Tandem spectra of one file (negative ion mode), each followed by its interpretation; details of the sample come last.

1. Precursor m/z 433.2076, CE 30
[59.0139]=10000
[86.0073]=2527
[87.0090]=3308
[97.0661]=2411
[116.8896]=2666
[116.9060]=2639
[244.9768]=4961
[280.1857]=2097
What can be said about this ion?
Ion formula probably C20H33O10-. This scan alone may not settle the call. tR 13.7 min.
Peaks: 59.0139 C2H3O2- | 87.0090 C3H3O3- | 97.0661 C6H9O-

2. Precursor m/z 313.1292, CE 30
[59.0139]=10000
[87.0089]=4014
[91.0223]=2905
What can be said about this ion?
Ion formula probably C15H21O7-. This scan alone may not settle the call. The spectrum may be mixed. tR 13.7 min.
Peaks: 59.0139 C2H3O2- | 87.0089 C3H3O3-

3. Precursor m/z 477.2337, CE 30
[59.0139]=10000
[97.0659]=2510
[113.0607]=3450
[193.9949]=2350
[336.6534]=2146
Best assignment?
Ion formula probably C22H37O11-. tR 13.7 min.
Peaks: 59.0139 C2H3O2- | 97.0659 C6H9O- | 113.0607 C6H9O2-

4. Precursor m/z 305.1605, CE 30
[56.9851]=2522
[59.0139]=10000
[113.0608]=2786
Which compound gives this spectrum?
The ion is C14H25O7-. This scan alone may not settle the call. The spectrum may be mixed. tR 13.7 min.
Peaks: 59.0139 C2H3O2- | 113.0608 C6H9O2-

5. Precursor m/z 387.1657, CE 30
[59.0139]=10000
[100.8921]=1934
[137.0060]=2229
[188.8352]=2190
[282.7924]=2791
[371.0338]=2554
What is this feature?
Ion formula probably C18H27O9-. This scan alone may not settle the call. The spectrum may be mixed. tR 13.7 min.

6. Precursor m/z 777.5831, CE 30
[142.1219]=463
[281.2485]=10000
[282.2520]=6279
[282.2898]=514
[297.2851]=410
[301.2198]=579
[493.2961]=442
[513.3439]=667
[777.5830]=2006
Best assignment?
A weak lead: PC O-33:1, C41H82NO7P, [M+HCOO]-. What was isolated is the M+1 isotope of that ion. tR 13.7 min.

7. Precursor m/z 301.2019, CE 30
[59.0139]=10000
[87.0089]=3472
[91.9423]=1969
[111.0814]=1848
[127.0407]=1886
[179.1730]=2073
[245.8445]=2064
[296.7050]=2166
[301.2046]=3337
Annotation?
Ion formula probably C16H29O5-. The spectrum may be mixed. tR 13.7 min.
Peaks: 59.0139 C2H3O2- | 87.0089 C3H3O3- | 111.0814 C7H11O- | 127.0407 C6H7O3- | 301.2046 C16H29O5- (precursor)

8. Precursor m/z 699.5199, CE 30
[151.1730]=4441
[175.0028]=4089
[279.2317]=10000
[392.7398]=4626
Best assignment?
Ion formula probably C43H71O7-. tR 13.7 min.

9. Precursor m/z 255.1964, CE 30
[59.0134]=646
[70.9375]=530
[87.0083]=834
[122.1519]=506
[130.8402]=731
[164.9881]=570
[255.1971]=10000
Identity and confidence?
Ion formula probably C15H27O3-. The spectrum may be mixed. tR 13.7 min.

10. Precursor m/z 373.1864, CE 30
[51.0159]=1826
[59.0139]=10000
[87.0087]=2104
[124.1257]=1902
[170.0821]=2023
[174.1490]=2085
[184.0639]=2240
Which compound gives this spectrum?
Ion formula probably C18H29O8-. tR 13.7 min.
Peaks: 59.0139 C2H3O2- | 87.0087 C3H3O3-

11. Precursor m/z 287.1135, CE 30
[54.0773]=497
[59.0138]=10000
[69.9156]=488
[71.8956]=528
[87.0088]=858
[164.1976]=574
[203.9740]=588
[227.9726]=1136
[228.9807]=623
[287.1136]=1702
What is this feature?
Ion formula probably C13H19O7-. tR 13.7 min.
Peaks: 59.0138 C2H3O2- | 87.0088 C3H3O3- | 287.1136 C13H19O7- (precursor)

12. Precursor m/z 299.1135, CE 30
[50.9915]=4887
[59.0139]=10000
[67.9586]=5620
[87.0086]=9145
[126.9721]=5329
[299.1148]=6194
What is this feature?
The ion is C14H19O7-. This scan alone may not settle the call. The spectrum may be mixed. tR 13.7 min.
Peaks: 59.0139 C2H3O2- | 87.0086 C3H3O3- | 299.1148 C14H19O7- (precursor)

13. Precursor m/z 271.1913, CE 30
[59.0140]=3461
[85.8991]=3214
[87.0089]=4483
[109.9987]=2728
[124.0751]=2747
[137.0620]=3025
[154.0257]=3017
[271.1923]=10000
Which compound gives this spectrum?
Ion formula probably C15H27O4-. The spectrum may be mixed. tR 13.7 min.

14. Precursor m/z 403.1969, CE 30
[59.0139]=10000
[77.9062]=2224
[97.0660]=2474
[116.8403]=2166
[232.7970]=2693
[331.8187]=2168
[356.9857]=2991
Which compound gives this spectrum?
The ion is C19H31O9-. This scan alone may not settle the call. The spectrum may be mixed. tR 13.7 min.
Peaks: 59.0139 C2H3O2- | 97.0660 C6H9O-

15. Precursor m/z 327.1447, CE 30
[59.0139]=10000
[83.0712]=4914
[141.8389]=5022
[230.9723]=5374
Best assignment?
Ion formula probably C16H23O7-. This scan alone may not settle the call. The spectrum may be mixed. tR 13.7 min.

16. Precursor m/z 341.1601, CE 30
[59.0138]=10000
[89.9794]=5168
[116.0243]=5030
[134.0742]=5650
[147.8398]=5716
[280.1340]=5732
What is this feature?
Ion formula probably C17H25O7-. The spectrum may be mixed. tR 13.7 min.

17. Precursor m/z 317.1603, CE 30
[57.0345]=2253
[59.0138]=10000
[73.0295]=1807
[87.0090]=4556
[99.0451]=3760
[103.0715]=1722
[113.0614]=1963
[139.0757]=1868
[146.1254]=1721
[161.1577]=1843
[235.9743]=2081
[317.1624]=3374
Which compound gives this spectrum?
Ion formula probably C15H25O7-. tR 13.7 min.
Peaks: 57.0345 C3H5O- | 59.0138 C2H3O2- | 73.0295 C3H5O2- | 87.0090 C3H3O3- | 99.0451 C5H7O2- | 113.0614 C6H9O2- | 139.0757 C8H11O2- | 317.1624 C15H25O7- (precursor)

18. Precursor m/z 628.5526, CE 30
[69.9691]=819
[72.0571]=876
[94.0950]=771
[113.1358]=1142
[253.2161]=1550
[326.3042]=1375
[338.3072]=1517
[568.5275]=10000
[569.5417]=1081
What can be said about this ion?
The ion is C37H74NO6-. This scan alone may not settle the call. tR 13.7 min.

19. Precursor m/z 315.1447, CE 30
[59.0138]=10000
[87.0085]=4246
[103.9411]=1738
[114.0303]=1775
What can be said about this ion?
Ion formula probably C15H23O7-. This scan alone may not settle the call. The spectrum may be mixed. tR 13.7 min.
Peaks: 59.0138 C2H3O2- | 87.0085 C3H3O3-

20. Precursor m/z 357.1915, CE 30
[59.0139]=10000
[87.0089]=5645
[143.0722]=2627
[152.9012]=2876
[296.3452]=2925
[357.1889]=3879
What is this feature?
Ion formula probably C18H29O7-. The spectrum may be mixed. tR 13.7 min.
Peaks: 59.0139 C2H3O2- | 87.0089 C3H3O3- | 143.0722 C7H11O3- | 357.1889 C18H29O7- (precursor)

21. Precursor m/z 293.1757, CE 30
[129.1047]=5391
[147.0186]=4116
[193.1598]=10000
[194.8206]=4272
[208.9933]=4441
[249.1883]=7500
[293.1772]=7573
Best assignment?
Ion formula probably C17H25O4-. tR 13.7 min.

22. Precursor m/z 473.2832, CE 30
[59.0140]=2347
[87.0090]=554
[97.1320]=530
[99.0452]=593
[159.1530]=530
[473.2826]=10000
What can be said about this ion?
No formula scored well. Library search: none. The spectrum may be mixed. tR 13.7 min.

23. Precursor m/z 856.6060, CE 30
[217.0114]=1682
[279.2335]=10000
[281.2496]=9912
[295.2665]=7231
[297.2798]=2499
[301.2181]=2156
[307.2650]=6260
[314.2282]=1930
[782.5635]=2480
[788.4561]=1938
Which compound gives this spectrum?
Ion C47H87NO10P-, likely [M+HCOO]- of C46H86NO8P; structure open. tR 13.7 min.

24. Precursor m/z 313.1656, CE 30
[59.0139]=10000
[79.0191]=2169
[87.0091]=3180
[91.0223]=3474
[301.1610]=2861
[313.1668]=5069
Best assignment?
Ion formula probably C16H25O6-. This scan alone may not settle the call. The spectrum may be mixed. tR 13.7 min.
Peaks: 59.0139 C2H3O2- | 79.0191 C5H3O- | 87.0091 C3H3O3- | 313.1668 C16H25O6- (precursor)

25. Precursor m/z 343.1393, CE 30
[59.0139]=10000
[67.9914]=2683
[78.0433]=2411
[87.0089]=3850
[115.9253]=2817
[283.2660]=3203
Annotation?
The ion is C16H23O8-. This scan alone may not settle the call. The spectrum may be mixed. tR 13.7 min.
Peaks: 59.0139 C2H3O2- | 87.0089 C3H3O3-

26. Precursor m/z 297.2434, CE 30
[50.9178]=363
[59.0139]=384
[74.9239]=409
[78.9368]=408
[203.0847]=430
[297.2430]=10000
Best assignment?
Ion formula probably C18H33O3-. tR 13.7 min.

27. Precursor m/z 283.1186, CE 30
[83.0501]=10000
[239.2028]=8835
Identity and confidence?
Ion formula probably C14H19O6-. This scan alone may not settle the call. The spectrum may be mixed. tR 13.7 min.
Peaks: 83.0501 C5H7O-

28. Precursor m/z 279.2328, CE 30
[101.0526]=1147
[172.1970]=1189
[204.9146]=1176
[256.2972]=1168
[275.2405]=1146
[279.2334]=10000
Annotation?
Ion formula probably C18H31O2-. May be an in-source fragment. tR 13.7 min.

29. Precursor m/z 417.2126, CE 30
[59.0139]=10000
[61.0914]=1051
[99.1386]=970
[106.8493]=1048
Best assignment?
Ion formula probably C20H33O9-. The spectrum may be mixed. tR 13.7 min.
Peaks: 59.0139 C2H3O2-

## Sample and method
Organism: Caenorhabditis elegans
Instrument: Thermo Orbitrap ID-X Tribrid
Study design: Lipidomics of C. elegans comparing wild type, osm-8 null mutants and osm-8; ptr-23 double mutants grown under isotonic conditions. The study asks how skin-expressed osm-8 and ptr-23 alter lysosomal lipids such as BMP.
Genotype: wild type
Method: negative mode lipidomics, C18
Medium: NGM plates with OP50, 51 mM NaCl
Material: whole worms (day 1 adults)
Time: day 1 adult
Study: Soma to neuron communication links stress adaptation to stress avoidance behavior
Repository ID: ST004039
